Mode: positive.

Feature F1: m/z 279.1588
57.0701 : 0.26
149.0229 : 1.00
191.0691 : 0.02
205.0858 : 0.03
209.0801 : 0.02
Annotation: [M+H]+ of C16H22O4; a weak lead is Dibutyl phthalate, CCCCOC(=O)c1ccccc1C(=O)OCCCC or something close to it. (p = 0.55).
Annotated peaks: 57.0701 C4H9+; 149.0229 C8H5O3+ (C8H18O lost)
Chance of each structure for C16H22O4 [M+H]+: Dibutyl phthalate, CCCCOC(=O)c1ccccc1C(=O)OCCCC 0.55; Diisobutyl phthalate, CC(C)COC(=O)c1ccccc1C(=O)OCC(C)C 0.11; not listed 0.34

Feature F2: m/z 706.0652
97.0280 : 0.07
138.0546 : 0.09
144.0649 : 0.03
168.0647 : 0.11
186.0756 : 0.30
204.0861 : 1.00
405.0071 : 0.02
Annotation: No annotation.

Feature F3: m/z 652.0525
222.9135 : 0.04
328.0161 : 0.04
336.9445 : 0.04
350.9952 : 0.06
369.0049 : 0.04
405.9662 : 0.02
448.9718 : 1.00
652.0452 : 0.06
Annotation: Reads as inorganic or metal-containing ion. (p = 0.80).

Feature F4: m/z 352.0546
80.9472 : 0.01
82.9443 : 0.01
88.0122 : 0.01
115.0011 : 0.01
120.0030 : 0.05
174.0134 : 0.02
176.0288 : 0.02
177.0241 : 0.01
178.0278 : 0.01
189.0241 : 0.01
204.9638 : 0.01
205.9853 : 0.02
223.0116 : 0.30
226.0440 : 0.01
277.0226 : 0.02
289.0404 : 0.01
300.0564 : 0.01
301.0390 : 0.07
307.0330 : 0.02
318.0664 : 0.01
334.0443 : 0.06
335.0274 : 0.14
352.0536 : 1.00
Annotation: Neutral losses: NH3 to 335.0274, C5H7NO3 to 223.0116. Candidate ion formulas, none certain: C16H15N3NaOS2+ 0.10.

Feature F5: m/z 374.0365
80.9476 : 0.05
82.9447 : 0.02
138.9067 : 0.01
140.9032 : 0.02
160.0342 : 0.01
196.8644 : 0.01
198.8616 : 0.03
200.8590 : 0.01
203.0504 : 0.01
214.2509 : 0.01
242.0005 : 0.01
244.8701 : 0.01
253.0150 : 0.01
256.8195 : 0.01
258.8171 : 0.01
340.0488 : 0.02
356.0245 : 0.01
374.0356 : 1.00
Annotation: Reads as inorganic or metal-containing ion. (p = 0.80).

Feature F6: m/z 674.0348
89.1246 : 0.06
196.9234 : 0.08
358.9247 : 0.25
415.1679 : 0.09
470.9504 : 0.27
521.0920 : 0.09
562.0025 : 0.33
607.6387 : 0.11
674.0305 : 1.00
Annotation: Reads as inorganic or metal-containing ion. (p = 0.80).

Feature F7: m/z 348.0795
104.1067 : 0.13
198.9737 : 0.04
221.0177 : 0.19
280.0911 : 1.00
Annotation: Candidate ion formulas, none certain: C13H15N3NaO7+ 0.16.

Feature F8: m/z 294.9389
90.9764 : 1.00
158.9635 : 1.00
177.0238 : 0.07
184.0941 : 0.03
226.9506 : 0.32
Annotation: Reads as inorganic or metal-containing ion. (p = 0.80).

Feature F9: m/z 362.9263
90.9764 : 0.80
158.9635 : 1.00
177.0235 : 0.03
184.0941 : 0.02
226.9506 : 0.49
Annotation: Reads as salt cluster ion (C5H5O10Na6+). (p = 0.94).

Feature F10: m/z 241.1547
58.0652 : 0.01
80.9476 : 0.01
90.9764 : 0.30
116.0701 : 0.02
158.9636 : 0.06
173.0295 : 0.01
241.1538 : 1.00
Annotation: Reads as inorganic or metal-containing ion. (p = 0.80).

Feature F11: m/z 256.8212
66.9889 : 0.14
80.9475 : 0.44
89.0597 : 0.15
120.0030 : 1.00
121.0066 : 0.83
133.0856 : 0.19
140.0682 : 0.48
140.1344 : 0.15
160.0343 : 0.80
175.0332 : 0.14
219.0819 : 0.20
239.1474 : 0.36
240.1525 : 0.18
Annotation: Not annotated.

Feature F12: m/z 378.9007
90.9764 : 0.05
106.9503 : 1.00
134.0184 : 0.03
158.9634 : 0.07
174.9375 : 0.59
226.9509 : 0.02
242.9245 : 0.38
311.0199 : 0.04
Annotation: Reads as inorganic or metal-containing ion. (p = 0.80).

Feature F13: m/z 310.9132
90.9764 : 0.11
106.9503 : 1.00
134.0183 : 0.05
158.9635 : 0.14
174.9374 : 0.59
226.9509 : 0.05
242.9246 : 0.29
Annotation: Reads as inorganic or metal-containing ion. (p = 0.80).

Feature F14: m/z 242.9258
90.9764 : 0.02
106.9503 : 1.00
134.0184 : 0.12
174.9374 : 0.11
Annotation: Reads as inorganic or metal-containing ion. (p = 0.80).

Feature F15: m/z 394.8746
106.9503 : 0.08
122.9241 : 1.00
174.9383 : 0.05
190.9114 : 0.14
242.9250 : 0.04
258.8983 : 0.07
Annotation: Reads as inorganic or metal-containing ion. (p = 0.80).

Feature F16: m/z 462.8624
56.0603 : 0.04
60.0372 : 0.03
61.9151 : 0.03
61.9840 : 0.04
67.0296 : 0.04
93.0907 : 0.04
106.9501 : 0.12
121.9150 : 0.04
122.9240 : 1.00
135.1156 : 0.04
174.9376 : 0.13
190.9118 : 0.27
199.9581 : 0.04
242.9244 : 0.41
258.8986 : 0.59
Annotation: Reads as inorganic or metal-containing ion. (p = 0.80).

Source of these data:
Sample origin: Homo sapiens
Acquired on: Thermo Q Exactive Orbitrap
Study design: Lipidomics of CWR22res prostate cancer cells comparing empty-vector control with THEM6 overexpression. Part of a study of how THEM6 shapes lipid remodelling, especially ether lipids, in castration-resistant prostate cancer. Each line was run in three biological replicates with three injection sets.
Run details: strain: CWR22res; genotype: THEM6 overexpression; extract: butanol-methanol 1:1; material: prostate cancer cells; chromatography: Reversed phase; Acquity CSH C18 (100 x 2.1mm, 1.7um)
Data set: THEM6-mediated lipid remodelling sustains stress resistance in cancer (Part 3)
